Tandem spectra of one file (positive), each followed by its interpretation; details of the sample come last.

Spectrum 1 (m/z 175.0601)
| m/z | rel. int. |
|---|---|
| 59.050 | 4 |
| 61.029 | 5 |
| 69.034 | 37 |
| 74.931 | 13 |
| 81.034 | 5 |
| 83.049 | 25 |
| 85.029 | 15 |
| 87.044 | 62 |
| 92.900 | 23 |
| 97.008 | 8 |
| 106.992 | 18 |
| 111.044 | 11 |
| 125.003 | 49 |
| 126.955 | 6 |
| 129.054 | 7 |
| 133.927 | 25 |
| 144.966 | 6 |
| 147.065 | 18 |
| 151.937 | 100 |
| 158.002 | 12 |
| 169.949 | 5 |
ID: Composition C7H11O5+; not identified further. Much of the strong signal is not assigned to this ion. Elutes at 10.9 min.

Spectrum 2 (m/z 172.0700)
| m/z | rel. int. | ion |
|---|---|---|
| 59.061 | 5 | C2H7N2+ |
| 72.045 | 9 | C3H6NO+ |
| 89.071 | 11 | C3H9N2O+ loss of C3HNO2 |
| 90.903 | 8 |  |
| 100.112 | 19 |  |
| 130.061 | 100 | C4H8N3O2+ loss of C2H2O |
| 131.081 | 5 |  |
| 131.930 | 11 |  |
| 149.941 | 30 |  |
| 172.072 | 5 | C6H10N3O3+ precursor |
ID: Likely formula C6H9N3O3 ([M+H]+, ion C6H10N3O3+). Confidence 0.88. Elutes at 2.7 min.

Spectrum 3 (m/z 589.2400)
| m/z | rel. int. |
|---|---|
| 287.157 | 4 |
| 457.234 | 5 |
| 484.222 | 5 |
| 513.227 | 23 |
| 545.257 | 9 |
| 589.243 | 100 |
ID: Candidate ion formulas, none certain: C27H42O12P+, score 0.18. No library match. Elutes at 2.7 min.

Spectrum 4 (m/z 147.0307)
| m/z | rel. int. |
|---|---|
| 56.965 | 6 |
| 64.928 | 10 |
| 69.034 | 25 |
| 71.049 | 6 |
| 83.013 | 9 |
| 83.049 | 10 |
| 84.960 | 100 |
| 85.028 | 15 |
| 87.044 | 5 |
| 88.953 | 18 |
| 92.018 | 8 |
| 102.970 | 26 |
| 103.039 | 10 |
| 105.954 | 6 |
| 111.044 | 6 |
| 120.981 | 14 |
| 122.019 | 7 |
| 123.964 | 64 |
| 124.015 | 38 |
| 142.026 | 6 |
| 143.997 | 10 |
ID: Small ions: 103.039 C4H7O3+, 85.028 C4H5O2+, 83.013 C4H3O2+, 71.049 C4H7O+, 69.034 C4H5O+. Formula: undetermined. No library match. Elutes at 6.4 min.

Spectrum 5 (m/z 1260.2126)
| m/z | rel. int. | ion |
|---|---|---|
| 127.039 | 23 | C6H7O3+ |
| 141.019 | 12 | C6H5O4+ |
| 163.039 | 8 | C9H7O3+ |
| 165.018 | 10 | C8H5O4+ |
| 217.049 | 8 | C12H9O4+ |
| 219.030 | 8 | C11H7O5+ |
| 231.029 | 100 | C12H7O5+ |
| 232.037 | 68 | C12H8O5+• |
| 233.045 | 30 | C12H9O5+ |
| 247.023 | 54 | C12H7O6+ |
| 248.031 | 40 | C12H8O6+• |
| 249.039 | 22 | C12H9O6+ |
| 250.048 | 12 | C12H10O6+• |
| 261.039 | 11 | C13H9O6+ |
| 285.040 | 13 | C15H9O6+ |
| 287.017 | 8 |  |
| 337.035 | 14 |  |
| 353.030 | 9 |  |
| 355.046 | 24 | C18H11O8+ |
| 356.053 | 27 | C18H12O8+• |
| 357.060 | 54 | C18H13O8+ |
| 371.042 | 10 |  |
ID: Best ion formula, uncertain: C60H46NO30+. Confidence 0.51. Elutes at 8.3 min.

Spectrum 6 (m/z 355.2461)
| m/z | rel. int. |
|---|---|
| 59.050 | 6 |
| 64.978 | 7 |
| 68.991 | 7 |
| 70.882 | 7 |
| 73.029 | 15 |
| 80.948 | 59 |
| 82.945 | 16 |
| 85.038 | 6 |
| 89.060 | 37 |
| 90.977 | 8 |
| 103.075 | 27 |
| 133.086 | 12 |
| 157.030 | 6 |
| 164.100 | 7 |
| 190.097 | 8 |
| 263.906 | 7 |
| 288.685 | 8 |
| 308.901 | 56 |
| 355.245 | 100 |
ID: Best ion formula, uncertain: C18H36NaO5+. This ion alone may not settle the call. Elutes at 9.3 min.

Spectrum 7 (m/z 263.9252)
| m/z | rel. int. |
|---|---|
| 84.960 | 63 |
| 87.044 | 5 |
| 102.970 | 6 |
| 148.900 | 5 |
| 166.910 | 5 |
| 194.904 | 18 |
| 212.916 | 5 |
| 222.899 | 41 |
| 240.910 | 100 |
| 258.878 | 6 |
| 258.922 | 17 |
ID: Reads as inorganic or metal-containing ion. Confidence 0.80. Elutes at 3.5 min.

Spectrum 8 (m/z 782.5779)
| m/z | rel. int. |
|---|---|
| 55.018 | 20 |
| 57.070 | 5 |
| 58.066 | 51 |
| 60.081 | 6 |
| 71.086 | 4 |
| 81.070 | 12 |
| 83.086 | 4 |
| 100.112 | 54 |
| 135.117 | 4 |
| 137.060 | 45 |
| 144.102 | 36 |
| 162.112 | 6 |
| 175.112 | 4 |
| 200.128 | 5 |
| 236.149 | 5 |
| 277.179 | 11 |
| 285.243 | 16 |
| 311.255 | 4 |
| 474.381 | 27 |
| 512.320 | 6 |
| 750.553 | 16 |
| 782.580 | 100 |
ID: Precursor loses CH4O to 750.553. Small ions: 135.117 C10H15+, 100.112 C6H14N+, 83.086 C6H11+, 81.070 C6H9+, 71.086 C5H11+, 60.081 C3H10N+, 58.066 C3H8N+, 57.070 C4H9+, 55.018 C3H3O+. Formula: undetermined. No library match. Elutes at 2.3 min.

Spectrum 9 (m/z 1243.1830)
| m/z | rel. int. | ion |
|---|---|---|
| 127.039 | 24 | C6H7O3+ |
| 141.018 | 8 | C6H5O4+ |
| 153.019 | 8 | C7H5O4+ |
| 165.019 | 10 | C8H5O4+ |
| 179.034 | 9 | C9H7O4+ |
| 203.034 | 18 | C11H7O4+ |
| 231.029 | 100 | C12H7O5+ |
| 232.037 | 56 | C12H8O5+• |
| 233.045 | 10 | C12H9O5+ |
| 234.052 | 11 | C12H10O5+• |
| 245.044 | 7 | C13H9O5+ |
| 247.024 | 58 | C12H7O6+ |
| 248.031 | 39 | C12H8O6+• |
| 249.039 | 31 | C12H9O6+ |
| 250.047 | 20 | C12H10O6+• |
| 261.039 | 8 | C13H9O6+ |
| 285.041 | 7 | C15H9O6+ |
| 337.034 | 19 |  |
| 353.032 | 22 |  |
| 355.044 | 10 | C18H11O8+ |
| 356.052 | 24 | C18H12O8+• |
| 357.061 | 47 | C18H13O8+ |
ID: Likely formula C60H42O30 ([M+H]+, ion C60H43O30+). Confidence 0.80. Elutes at 4.8 min.

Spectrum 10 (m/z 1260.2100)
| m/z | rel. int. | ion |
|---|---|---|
| 79.074 | 7 |  |
| 127.039 | 33 | C6H7O3+ |
| 128.023 | 8 |  |
| 141.018 | 11 | C6H5O4+ |
| 165.019 | 11 | C8H5O4+ |
| 231.029 | 100 | C12H7O5+ |
| 232.036 | 53 | C12H8O5+• |
| 233.045 | 35 | C12H9O5+ |
| 247.024 | 81 | C12H7O6+ |
| 248.031 | 31 | C12H8O6+• |
| 250.047 | 15 | C12H10O6+• |
| 263.019 | 10 | C12H7O7+ |
| 271.024 | 13 |  |
| 337.033 | 13 |  |
| 355.044 | 12 | C18H11O8+ |
| 356.053 | 32 | C18H12O8+• |
| 357.062 | 56 | C18H13O8+ |
| 498.694 | 9 |  |
| 854.863 | 10 |  |
ID: Best ion formula, uncertain: C60H46NO30+. Confidence 0.51. Elutes at 3.2 min.

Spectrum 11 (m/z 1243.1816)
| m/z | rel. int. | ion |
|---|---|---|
| 127.039 | 26 | C6H7O3+ |
| 141.019 | 8 | C6H5O4+ |
| 163.038 | 8 | C9H7O3+ |
| 199.029 | 8 |  |
| 203.034 | 9 | C11H7O4+ |
| 231.029 | 100 | C12H7O5+ |
| 232.036 | 47 | C12H8O5+• |
| 233.044 | 25 | C12H9O5+ |
| 247.023 | 48 | C12H7O6+ |
| 248.032 | 36 | C12H8O6+• |
| 249.038 | 25 |  |
| 285.040 | 10 | C15H9O6+ |
| 287.019 | 10 |  |
| 353.030 | 9 |  |
| 356.054 | 32 | C18H12O8+• |
| 357.063 | 48 |  |
| 413.118 | 7 | C29H17O3+ |
| 441.368 | 8 |  |
| 525.397 | 8 |  |
| 654.435 | 7 |  |
| 715.785 | 8 |  |
| 771.958 | 7 |  |
ID: Likely formula C60H42O30 ([M+H]+, ion C60H43O30+). Confidence 0.78. Elutes at 3.2 min.

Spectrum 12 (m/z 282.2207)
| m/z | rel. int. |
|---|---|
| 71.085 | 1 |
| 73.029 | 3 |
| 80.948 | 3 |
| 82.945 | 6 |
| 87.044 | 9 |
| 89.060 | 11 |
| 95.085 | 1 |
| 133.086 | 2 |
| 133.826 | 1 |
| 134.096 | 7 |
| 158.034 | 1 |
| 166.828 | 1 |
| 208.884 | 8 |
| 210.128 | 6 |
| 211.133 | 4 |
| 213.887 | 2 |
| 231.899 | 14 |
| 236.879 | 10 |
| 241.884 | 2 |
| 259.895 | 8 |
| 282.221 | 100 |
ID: Small ions: 134.096 C9H12N+, 95.085 C7H11+, 73.029 C3H5O2+, 71.085 C5H11+. Formula: undetermined. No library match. Elutes at 9.5 min.

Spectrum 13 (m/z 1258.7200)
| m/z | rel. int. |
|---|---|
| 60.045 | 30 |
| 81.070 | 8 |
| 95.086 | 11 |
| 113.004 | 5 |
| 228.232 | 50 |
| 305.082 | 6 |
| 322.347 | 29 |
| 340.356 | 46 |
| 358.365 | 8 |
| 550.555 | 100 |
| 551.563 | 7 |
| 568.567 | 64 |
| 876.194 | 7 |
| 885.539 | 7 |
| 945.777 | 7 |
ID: Small ions: 95.086 C7H11+, 81.070 C6H9+, 60.045 C2H6NO+. Formula: undetermined. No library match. Elutes at 2.9 min.

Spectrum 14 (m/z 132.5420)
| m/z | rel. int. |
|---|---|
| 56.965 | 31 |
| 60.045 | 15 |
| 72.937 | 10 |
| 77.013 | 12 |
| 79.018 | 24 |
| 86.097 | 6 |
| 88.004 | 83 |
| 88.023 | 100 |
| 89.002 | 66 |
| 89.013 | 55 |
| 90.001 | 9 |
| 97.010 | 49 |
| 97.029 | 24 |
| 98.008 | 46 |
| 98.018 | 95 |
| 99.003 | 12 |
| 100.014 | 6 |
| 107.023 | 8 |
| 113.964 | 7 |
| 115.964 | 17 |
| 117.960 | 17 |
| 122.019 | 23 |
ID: Formula: undetermined. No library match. Elutes at 3.3 min.

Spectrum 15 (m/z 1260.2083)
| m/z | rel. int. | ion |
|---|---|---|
| 127.039 | 36 | C6H7O3+ |
| 141.019 | 9 | C6H5O4+ |
| 179.035 | 8 | C9H7O4+ |
| 203.034 | 8 | C11H7O4+ |
| 205.014 | 7 |  |
| 231.029 | 100 | C12H7O5+ |
| 232.036 | 58 | C12H8O5+• |
| 233.044 | 34 | C12H9O5+ |
| 234.052 | 9 |  |
| 247.023 | 56 | C12H7O6+ |
| 248.031 | 34 | C12H8O6+• |
| 249.038 | 18 | C12H9O6+ |
| 250.047 | 20 | C12H10O6+• |
| 271.024 | 17 |  |
| 285.039 | 7 | C15H9O6+ |
| 337.036 | 14 |  |
| 339.050 | 9 | C18H11O7+ |
| 353.029 | 7 |  |
| 355.045 | 20 | C18H11O8+ |
| 356.052 | 31 |  |
| 357.062 | 54 | C18H13O8+ |
| 372.049 | 7 |  |
ID: Best ion formula, uncertain: C60H46NO30+. Confidence 0.51. Elutes at 4.8 min.

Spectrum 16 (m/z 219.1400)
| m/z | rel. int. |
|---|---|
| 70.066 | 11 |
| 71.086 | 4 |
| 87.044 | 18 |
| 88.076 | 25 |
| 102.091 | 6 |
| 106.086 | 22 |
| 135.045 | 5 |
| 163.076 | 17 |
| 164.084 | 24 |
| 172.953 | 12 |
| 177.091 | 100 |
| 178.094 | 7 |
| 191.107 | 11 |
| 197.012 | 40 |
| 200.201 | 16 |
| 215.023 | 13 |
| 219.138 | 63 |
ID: Small ions: 87.044 C4H7O2+. Formula: undetermined. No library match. Elutes at 1.3 min.

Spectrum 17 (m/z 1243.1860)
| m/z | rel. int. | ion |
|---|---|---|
| 105.144 | 7 |  |
| 113.902 | 7 |  |
| 127.039 | 12 | C6H7O3+ |
| 141.019 | 10 | C6H5O4+ |
| 203.034 | 10 | C11H7O4+ |
| 231.029 | 100 | C12H7O5+ |
| 232.037 | 48 | C12H8O5+• |
| 233.045 | 30 | C12H9O5+ |
| 247.025 | 35 | C12H7O6+ |
| 248.032 | 33 | C12H8O6+• |
| 249.040 | 13 | C12H9O6+ |
| 250.048 | 12 | C12H10O6+• |
| 271.023 | 11 |  |
| 355.046 | 15 | C18H11O8+ |
| 356.054 | 10 | C18H12O8+• |
| 357.062 | 44 | C18H13O8+ |
| 372.051 | 7 |  |
| 415.793 | 7 |  |
| 581.245 | 8 |  |
| 763.363 | 8 |  |
| 872.442 | 8 |  |
| 1133.261 | 8 |  |
ID: Likely formula C60H42O30 ([M+H]+, ion C60H43O30+). Class: Tannins. Confidence 0.78. Elutes at 8.4 min.

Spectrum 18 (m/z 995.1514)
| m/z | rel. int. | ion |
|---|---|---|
| 111.009 | 7 |  |
| 127.040 | 26 | C6H7O3+ |
| 141.019 | 11 | C6H5O4+ |
| 193.013 | 7 | C9H5O5+ |
| 219.032 | 12 |  |
| 231.029 | 100 | C12H7O5+ |
| 232.037 | 56 | C12H8O5+• |
| 233.046 | 21 | C12H9O5+ |
| 247.023 | 38 | C12H7O6+ |
| 248.031 | 35 | C12H8O6+• |
| 249.040 | 9 | C12H9O6+ |
| 250.048 | 26 | C12H10O6+• |
| 259.025 | 7 | C13H7O6+ |
| 273.038 | 7 | C14H9O6+ |
| 285.040 | 6 | C15H9O6+ |
| 337.035 | 7 |  |
| 353.031 | 8 |  |
| 355.046 | 17 | C18H11O8+ |
| 356.054 | 36 | C18H12O8+• |
| 357.061 | 71 | C18H13O8+ |
| 371.040 | 8 | C18H11O9+ |
| 372.051 | 19 |  |
ID: Best ion formula, uncertain: C48H35O24+. Confidence 0.83. Elutes at 1.8 min.

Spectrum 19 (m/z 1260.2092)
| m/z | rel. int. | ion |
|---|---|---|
| 127.039 | 27 | C6H7O3+ |
| 137.024 | 13 | C7H5O3+ |
| 141.018 | 10 | C6H5O4+ |
| 163.039 | 10 | C9H7O3+ |
| 165.018 | 9 | C8H5O4+ |
| 179.034 | 11 | C9H7O4+ |
| 231.029 | 100 | C12H7O5+ |
| 232.036 | 45 | C12H8O5+• |
| 233.045 | 31 | C12H9O5+ |
| 245.046 | 9 |  |
| 247.024 | 42 | C12H7O6+ |
| 248.032 | 32 | C12H8O6+• |
| 249.038 | 21 |  |
| 250.047 | 29 | C12H10O6+• |
| 261.040 | 10 | C13H9O6+ |
| 273.040 | 10 | C14H9O6+ |
| 355.045 | 13 | C18H11O8+ |
| 356.054 | 13 |  |
| 357.059 | 48 |  |
| 511.685 | 7 |  |
| 695.312 | 8 |  |
| 809.622 | 9 |  |
ID: Best ion formula, uncertain: C60H46NO30+. Confidence 0.51. Elutes at 6.2 min.

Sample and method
Acquired on: Q Exactive
Study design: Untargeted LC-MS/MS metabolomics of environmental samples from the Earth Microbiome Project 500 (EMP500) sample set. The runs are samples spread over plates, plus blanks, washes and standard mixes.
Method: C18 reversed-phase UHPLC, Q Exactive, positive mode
Run type: blank
Dataset: EMP 500 Metabolomics
